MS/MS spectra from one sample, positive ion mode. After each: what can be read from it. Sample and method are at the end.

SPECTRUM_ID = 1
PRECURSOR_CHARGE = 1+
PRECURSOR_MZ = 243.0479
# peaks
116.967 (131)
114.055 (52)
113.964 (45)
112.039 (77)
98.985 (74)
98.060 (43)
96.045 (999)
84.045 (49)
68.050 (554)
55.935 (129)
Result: Composition C8H12NaO7+; not identified further. Another ion of the same compound would help confirm this. Much of the strong signal is not assigned to this ion. tR 55 s.

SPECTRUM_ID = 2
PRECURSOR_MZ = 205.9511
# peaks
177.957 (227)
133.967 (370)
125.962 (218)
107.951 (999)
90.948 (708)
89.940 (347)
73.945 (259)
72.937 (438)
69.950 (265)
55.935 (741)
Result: Likely inorganic or metal-containing ion. Confidence 0.80. tR 56 s.

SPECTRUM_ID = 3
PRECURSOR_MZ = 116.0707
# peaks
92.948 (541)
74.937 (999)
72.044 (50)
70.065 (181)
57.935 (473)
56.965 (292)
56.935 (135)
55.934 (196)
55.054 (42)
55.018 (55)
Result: Composition C5H10NO2+; not identified further. Much of the strong signal is not assigned to this ion. tR 58 s.

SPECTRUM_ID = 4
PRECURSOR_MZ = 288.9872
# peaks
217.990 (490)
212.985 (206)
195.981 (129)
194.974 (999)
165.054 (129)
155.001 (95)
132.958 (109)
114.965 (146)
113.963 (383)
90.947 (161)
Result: Likely inorganic or metal-containing ion. Confidence 0.80. tR 60 s.

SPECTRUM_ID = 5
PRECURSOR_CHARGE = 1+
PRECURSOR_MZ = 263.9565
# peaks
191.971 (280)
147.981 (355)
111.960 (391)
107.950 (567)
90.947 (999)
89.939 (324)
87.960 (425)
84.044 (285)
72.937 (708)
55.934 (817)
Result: Likely inorganic or metal-containing ion. Confidence 0.65. tR 61 s.

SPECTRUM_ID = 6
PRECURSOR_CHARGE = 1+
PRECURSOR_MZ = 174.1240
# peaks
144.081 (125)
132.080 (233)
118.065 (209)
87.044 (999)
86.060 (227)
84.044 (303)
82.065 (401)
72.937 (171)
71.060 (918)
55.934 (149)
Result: Ion C7H16N3O2+, likely [M+H]+ of C7H15N3O2; structure open. Likely class: Carboxylic acids and derivatives. Confidence 0.78. tR 62 s.
Peak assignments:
- 71.060 C3H7N2+
- 82.065 C5H8N+ loss of C2H8N2O2
- 84.044 C4H6NO+ loss of C3H10N2O
- 86.060 C4H8NO+ loss of C3H8N2O
- 87.044 C4H7O2+ loss of C3H9N3

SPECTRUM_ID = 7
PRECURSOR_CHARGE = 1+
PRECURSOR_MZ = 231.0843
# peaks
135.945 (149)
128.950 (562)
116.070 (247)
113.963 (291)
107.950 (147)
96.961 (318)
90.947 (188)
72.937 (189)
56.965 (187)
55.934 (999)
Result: Likely inorganic or metal-containing ion. Confidence 0.80. tR 62 s.

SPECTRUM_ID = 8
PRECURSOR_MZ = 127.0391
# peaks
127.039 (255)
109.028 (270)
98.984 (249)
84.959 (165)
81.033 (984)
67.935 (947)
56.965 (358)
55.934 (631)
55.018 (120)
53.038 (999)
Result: Composition C6H7O3+; not identified further. tR 63 s.

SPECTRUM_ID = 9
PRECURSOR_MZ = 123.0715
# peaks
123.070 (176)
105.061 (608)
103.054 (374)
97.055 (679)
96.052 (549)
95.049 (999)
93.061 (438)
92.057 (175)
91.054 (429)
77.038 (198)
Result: Ion formula probably C8H9O+. What was isolated is the M+2 isotope of that ion. tR 68 s.

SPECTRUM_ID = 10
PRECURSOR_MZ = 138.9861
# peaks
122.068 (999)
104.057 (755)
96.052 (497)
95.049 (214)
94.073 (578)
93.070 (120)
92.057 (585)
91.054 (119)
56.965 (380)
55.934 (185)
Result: Likely inorganic or metal-containing ion. A better scan would help confirm this. Confidence 0.78. tR 69 s.

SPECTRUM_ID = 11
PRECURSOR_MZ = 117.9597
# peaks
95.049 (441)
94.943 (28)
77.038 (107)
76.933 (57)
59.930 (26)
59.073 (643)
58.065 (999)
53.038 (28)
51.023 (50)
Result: No confident match or formula. tR 69 s.

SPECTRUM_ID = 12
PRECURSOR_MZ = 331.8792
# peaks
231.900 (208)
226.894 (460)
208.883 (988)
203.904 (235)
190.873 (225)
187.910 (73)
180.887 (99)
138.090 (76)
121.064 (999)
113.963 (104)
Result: Likely inorganic or metal-containing ion. Confidence 0.65. tR 69 s.

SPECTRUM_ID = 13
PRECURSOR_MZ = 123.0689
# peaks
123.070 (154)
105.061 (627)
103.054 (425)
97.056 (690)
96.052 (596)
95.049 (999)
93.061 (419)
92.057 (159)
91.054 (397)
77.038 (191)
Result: Low-mass fragments fit 95.049 C6H7O+, 91.054 C7H7+, 77.038 C6H5+. tR 71 s.

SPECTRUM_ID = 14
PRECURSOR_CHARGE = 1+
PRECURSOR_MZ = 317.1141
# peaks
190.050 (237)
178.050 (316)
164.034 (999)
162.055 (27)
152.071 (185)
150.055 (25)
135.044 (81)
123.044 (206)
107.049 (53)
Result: Ion formula probably C16H17N2O5+. Confidence 0.83. tR 72 s.
Peak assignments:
- 107.049 C7H7O+
- 123.044 C7H7O2+
- 135.044 C8H7O2+
- 152.071 C8H10NO2+
- 164.034 C8H6NO3+
- 178.050 C9H8NO3+
- 190.050 C10H8NO3+

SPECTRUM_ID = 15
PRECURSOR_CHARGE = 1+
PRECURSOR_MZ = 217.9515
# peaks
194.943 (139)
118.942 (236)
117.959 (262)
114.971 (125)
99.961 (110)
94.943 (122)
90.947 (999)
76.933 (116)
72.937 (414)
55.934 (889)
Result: Likely inorganic or metal-containing ion. Confidence 0.80. tR 72 s.

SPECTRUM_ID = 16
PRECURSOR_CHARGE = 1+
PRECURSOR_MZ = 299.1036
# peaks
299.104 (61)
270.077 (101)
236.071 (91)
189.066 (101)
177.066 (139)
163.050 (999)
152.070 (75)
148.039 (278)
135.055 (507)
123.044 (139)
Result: Ion formula probably C16H15N2O4+. Confidence 0.66. tR 72 s.
Peak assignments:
- 123.044 C7H7O2+
- 135.055 C7H7N2O+
- 148.039 C8H6NO2+
- 152.070 C8H10NO2+
- 163.050 C8H7N2O2+
- 177.066 C9H9N2O2+
- 189.066 C10H9N2O2+
- 236.071 C15H10NO2+ loss of CH5NO2
- 299.104 precursor

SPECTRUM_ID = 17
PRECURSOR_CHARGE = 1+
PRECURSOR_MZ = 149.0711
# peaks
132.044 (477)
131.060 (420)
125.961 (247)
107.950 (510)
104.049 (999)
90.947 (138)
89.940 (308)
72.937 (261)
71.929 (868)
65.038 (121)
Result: Composition C8H9N2O+; not identified further. Much of the strong signal is not assigned to this ion. tR 73 s.

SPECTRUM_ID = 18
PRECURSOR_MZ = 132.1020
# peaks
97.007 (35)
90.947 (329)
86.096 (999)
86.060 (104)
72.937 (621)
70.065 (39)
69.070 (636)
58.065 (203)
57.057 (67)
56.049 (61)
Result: Tentatively Isoleucine, CCC(C)C(N)C(=O)O or a related isomer (C6H13NO2, [M+H]+). Likely class: Carboxylic acids and derivatives. Confidence 0.59. tR 74 s.
Possible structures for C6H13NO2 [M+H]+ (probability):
- Isoleucine, CCC(C)C(N)C(=O)O (59%)
- Leucine, CC(C)CC(N)C(=O)O (6%)
- other (35%)
Peak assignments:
- 56.049 C3H6N+ loss of C3H8O2
- 58.065 C3H8N+ loss of C3H6O2
- 69.070 C5H9+ loss of CH5NO2
- 86.060 C4H8NO+ loss of C2H6O
- 86.096 C5H12N+ loss of CH2O2

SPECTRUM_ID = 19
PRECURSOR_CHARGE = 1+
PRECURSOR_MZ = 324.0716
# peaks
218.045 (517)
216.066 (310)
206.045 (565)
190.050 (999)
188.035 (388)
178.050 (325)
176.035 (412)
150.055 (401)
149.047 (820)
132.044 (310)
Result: Ion C14H14NO8+, likely [M+H]+ of C14H13NO8; structure open. Confidence 0.73. tR 75 s.
Peak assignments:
- 132.044 C8H6NO+
- 149.047 C8H7NO2+•
- 150.055 C8H8NO2+
- 176.035 C9H6NO3+
- 178.050 C9H8NO3+
- 188.035 C10H6NO3+
- 190.050 C10H8NO3+
- 206.045 C10H8NO4+

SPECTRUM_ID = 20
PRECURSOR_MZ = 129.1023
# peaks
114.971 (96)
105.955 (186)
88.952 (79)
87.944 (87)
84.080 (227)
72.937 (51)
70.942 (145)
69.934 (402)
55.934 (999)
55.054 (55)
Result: Ion C6H13N2O+, likely [M+H]+ of C6H12N2O; structure open. Much of the strong signal is not assigned to this ion. tR 77 s.

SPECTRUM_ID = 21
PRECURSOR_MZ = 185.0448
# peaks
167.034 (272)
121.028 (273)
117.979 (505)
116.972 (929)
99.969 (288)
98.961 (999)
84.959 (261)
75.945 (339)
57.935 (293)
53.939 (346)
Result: Neutral losses: H2O to 167.034, CH2O2 + H2O to 121.028. tR 77 s.

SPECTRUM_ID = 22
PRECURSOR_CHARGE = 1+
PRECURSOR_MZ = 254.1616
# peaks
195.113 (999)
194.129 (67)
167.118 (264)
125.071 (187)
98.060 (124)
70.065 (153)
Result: Tentatively Verpacamide A, NC(N)=NCCCC1NC(=O)C2CCCN2C1=O or a related isomer (C11H19N5O2, [M+H]+). Likely class: Carboxylic acids and derivatives. Confidence 0.59. tR 77 s.
Possible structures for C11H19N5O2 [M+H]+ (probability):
- Verpacamide A, NC(N)=NCCCC1NC(=O)C2CCCN2C1=O (59%)
- other (41%)
Peak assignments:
- 70.065 C4H8N+
- 98.060 C5H8NO+
- 125.071 C6H9N2O+
- 167.118 C9H15N2O+ loss of C2H5N3O
- 194.129 C10H16N3O+ loss of CH4N2O
- 195.113 C10H15N2O2+ loss of CH5N3

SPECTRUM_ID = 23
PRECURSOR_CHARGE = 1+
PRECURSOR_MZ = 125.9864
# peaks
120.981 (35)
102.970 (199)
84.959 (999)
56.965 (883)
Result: Likely calcium adduct ion: CaC3H4NO2+. Confidence 0.65. tR 79 s.

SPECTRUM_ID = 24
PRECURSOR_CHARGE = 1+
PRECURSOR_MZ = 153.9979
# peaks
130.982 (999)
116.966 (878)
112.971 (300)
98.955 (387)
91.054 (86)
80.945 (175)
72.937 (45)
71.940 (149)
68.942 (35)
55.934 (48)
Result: Likely inorganic or metal-containing ion. Confidence 0.80. tR 80 s.

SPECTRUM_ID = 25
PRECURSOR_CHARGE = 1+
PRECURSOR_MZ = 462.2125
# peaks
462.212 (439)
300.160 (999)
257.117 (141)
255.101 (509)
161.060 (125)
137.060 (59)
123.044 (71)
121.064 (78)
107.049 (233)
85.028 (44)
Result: Ion C24H32NO8+, likely [M+H]+ of C24H31NO8; structure open. Confidence 0.77. tR 82 s.
Peak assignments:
- 85.028 C4H5O2+
- 107.049 C7H7O+
- 121.064 C8H9O+
- 123.044 C7H7O2+
- 137.060 C8H9O2+
- 161.060 C10H9O2+
- 255.101 C16H15O3+
- 257.117 C16H17O3+
- 300.160 C18H22NO3+
- 462.212 precursor

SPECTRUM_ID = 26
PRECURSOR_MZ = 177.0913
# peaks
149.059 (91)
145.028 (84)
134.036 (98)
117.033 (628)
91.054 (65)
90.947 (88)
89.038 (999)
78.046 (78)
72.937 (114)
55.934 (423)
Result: Ion formula probably C11H13O2+. May be an in-source fragment. Confidence 0.59. tR 84 s.
Peak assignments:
- 89.038 C7H5+ loss of C4H8O2
- 91.054 C7H7+ loss of C4H6O2
- 117.033 C8H5O+ loss of C3H8O
- 149.059 C9H9O2+ loss of C2H4

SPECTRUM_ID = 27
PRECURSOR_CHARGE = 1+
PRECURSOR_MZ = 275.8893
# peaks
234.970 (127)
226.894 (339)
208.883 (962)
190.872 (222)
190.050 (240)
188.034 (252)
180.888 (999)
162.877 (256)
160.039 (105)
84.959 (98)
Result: Likely inorganic or metal-containing ion. Confidence 0.80. tR 88 s.

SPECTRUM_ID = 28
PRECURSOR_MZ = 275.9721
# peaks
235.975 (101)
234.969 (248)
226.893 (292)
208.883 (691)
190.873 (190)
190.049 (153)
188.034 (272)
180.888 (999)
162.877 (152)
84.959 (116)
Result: Likely inorganic or metal-containing ion. Confidence 0.80. tR 89 s.

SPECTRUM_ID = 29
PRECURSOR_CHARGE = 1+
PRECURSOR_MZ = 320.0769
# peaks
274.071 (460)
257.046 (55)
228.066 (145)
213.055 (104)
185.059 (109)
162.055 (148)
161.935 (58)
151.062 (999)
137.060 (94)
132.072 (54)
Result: Ion formula probably C15H14NO7+. Confidence 0.71. tR 96 s.
Peak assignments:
- 137.060 C8H9O2+
- 151.062 C8H9NO2+•
- 162.055 C9H8NO2+
- 185.059 C12H9O2+
- 274.071 C14H12NO5+ loss of CH2O2

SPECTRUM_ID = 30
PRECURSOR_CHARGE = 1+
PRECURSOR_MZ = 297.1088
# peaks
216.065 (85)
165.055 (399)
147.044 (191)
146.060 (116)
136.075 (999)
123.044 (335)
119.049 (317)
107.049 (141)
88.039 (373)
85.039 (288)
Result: [M+H]+ of C13H16N2O6; probably Aspartyltyrosine, NC(CC(=O)O)C(=O)NC(Cc1ccc(O)cc1)C(=O)O or a near isomer. Likely class: Carboxylic acids and derivatives. Confidence 0.70. tR 103 s.
Possible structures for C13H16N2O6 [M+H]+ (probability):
- Aspartyltyrosine, NC(CC(=O)O)C(=O)NC(Cc1ccc(O)cc1)C(=O)O (70%)
- NC(CC(=O)NC(Cc1ccc(O)cc1)C(=O)O)C(=O)O (3%)
- other (27%)
Peak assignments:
- 85.039 C3H5N2O+
- 88.039 C3H6NO2+
- 107.049 C7H7O+
- 119.049 C8H7O+
- 123.044 C7H7O2+
- 136.075 C8H10NO+
- 146.060 C9H8NO+
- 147.044 C9H7O2+
- 165.055 C9H9O3+
- 216.065 C12H10NO3+ loss of CH7NO3

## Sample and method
Organism: Piper fimbriulatum
Sample metadata: method: Orbitrap ID-X, LC-MS/MS
Data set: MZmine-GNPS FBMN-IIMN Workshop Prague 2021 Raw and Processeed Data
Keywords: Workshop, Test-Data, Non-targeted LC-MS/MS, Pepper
